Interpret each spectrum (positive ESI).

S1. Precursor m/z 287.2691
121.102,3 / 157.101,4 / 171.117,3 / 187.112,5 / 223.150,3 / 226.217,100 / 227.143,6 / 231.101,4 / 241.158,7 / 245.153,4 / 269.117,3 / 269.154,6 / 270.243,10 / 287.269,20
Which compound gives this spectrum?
Ion formula probably C16H35N2O2+. This spectrum alone may not be enough to confirm it. Estimated probability 0.64. RT = 499 s.
Candidates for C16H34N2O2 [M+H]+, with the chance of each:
  N-[2-(2-hydroxyethylamino)ethyl]dodecanamide, CCCCCCCCCCCC(=O)NCCNCCO: 25%
  none of these: 75%
Assigned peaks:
  226.217 = C14H28NO+ (loss of C2H7NO)
  270.243 = C16H32NO2+ (loss of NH3)
  287.269 = C16H35N2O2+ precursor

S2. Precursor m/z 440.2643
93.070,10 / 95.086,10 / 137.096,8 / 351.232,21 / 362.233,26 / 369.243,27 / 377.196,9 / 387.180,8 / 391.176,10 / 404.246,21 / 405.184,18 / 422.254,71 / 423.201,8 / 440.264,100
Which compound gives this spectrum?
Ion formula probably C23H38NO7+. Estimated probability 0.75. RT = 500 s.
Assigned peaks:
  93.070 = C7H9+
  95.086 = C7H11+
  137.096 = C9H13O+
  362.233 = C21H32NO4+ (loss of C2H6O3)
  377.196 = C21H29O6+ (loss of C2H9NO)
  422.254 = C23H36NO6+ (loss of H2O)
  440.264 = C23H38NO7+ precursor

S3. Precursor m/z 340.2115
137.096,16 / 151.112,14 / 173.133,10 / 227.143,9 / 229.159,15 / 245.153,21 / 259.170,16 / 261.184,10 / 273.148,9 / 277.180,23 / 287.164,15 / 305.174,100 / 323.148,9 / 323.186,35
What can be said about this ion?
Likely formula C18H26O5 ([M+NH4]+, ion C18H30NO5+). Estimated probability 0.99. RT = 503 s.
Assigned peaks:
  137.096 = C9H13O+
  151.112 = C10H15O+ (loss of C8H15NO4)
  173.133 = C13H17+ (loss of C5H13NO5)
  227.143 = C16H19O+ (loss of C2H11NO4)
  229.159 = C16H21O+ (loss of C2H9NO4)
  245.153 = C16H21O2+ (loss of C2H9NO3)
  259.170 = C17H23O2+ (loss of CH7NO3)
  273.148 = C17H21O3+ (loss of CH9NO2)
  277.180 = C17H25O3+ (loss of CH5NO2)
  287.164 = C18H23O3+ (loss of 2 H2O + NH3)
  323.186 = C18H27O5+ (loss of NH3)

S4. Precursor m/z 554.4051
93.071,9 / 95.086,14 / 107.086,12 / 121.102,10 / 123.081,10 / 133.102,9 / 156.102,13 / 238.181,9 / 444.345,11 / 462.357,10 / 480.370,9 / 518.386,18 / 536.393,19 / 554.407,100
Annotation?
Composition C31H56NO7+; not identified further. Estimated probability 0.91. RT = 505 s.
Assigned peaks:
  93.071 = C7H9+
  95.086 = C7H11+
  107.086 = C8H11+
  121.102 = C9H13+
  123.081 = C8H11O+
  133.102 = C10H13+
  156.102 = C8H14NO2+
  238.181 = C14H24NO2+
  480.370 = C28H50NO5+ (loss of C3H6O2)
  518.386 = C31H52NO5+ (loss of 2 H2O)
  554.407 = C31H56NO7+ precursor

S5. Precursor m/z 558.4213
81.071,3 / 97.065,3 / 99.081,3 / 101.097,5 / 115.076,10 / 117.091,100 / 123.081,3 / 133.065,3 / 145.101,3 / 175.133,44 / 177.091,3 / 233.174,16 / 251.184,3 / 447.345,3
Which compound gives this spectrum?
Tentatively PPG (9), CC(O)COC(C)COC(C)COC(C)COC(C)COC(C)COC(C)COC(C)COC(C)CO (C27H56O10, [M+NH4]+). Likely class: Organooxygen compounds. Estimated probability 0.66. RT = 508 s.
Candidates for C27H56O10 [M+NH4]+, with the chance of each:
  PPG (9), CC(O)COC(C)COC(C)COC(C)COC(C)COC(C)COC(C)COC(C)COC(C)CO: 66%
  none of these: 34%
Assigned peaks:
  101.097 = C6H13O+
  115.076 = C6H11O2+
  117.091 = C6H13O2+
  175.133 = C9H19O3+

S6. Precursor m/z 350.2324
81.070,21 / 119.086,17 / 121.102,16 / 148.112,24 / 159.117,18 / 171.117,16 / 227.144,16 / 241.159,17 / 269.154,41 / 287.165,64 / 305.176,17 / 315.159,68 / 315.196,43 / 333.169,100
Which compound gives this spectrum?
Ion formula probably C20H32NO4+. Estimated probability 0.82. RT = 509 s.
Assigned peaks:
  81.070 = C6H9+
  119.086 = C9H11+
  121.102 = C9H13+
  159.117 = C12H15+ (loss of C8H17NO4)
  171.117 = C13H15+ (loss of C7H17NO4)
  241.159 = C17H21O+ (loss of C3H11NO3)
  269.154 = C18H21O2+ (loss of C2H11NO2)
  287.165 = C18H23O3+ (loss of C2H9NO)
  305.176 = C18H25O4+ (loss of C2H7N)
  315.196 = C20H27O3+ (loss of H2O + NH3)

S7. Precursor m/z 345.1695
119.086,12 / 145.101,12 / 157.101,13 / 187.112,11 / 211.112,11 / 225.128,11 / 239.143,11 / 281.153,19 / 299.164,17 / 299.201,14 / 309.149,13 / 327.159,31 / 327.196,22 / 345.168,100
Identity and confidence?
Mass differences fit 2 H2O to 309.149, CH2O2 to 299.164. Fragments with one fitting formula: 119.086 C9H11+. RT = 509 s

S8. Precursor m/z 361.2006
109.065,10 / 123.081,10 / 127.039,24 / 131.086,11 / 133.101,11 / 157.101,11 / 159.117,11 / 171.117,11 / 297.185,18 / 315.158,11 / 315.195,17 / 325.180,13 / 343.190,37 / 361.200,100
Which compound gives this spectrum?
Composition C21H29O5+; not identified further. Estimated probability 1.00. RT = 510 s.
Candidates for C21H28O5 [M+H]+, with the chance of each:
  Aldosterone, CC12CCC(=O)C=C1CCC1C2C(O)CC2(C=O)C(C(=O)CO)CCC12: 16%
  C=C1CCC(C)C(C)(CCC2=CC(OC)OC2=O)CC=CC=C1C(=O)O: 7%
  CC=CCCC(=O)C1CC(=O)C(C=CC)CC1C1(C)OC(=O)C(C)=C1O: 3%
  21-hydroxy-3,20-dioxopregn-4-en-19-oic acid, CC12CCC3C(CCC4=CC(=O)CCC43C(=O)O)C1CCC2C(=O)CO: 3%
  none of these: 71%
Assigned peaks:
  109.065 = C7H9O+
  123.081 = C8H11O+
  127.039 = C6H7O3+
  131.086 = C10H11+
  133.101 = C10H13+
  157.101 = C12H13+
  159.117 = C12H15+
  171.117 = C13H15+ (loss of C8H14O5)
  297.185 = C20H25O2+ (loss of CH2O2 + H2O)
  361.200 = C21H29O5+ precursor

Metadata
Source given for the study: environmental samples
Mass spectrometer: Q Exactive
Preparation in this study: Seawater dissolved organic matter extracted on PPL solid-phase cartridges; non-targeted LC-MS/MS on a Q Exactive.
Extract: PPL solid-phase extraction
Setting: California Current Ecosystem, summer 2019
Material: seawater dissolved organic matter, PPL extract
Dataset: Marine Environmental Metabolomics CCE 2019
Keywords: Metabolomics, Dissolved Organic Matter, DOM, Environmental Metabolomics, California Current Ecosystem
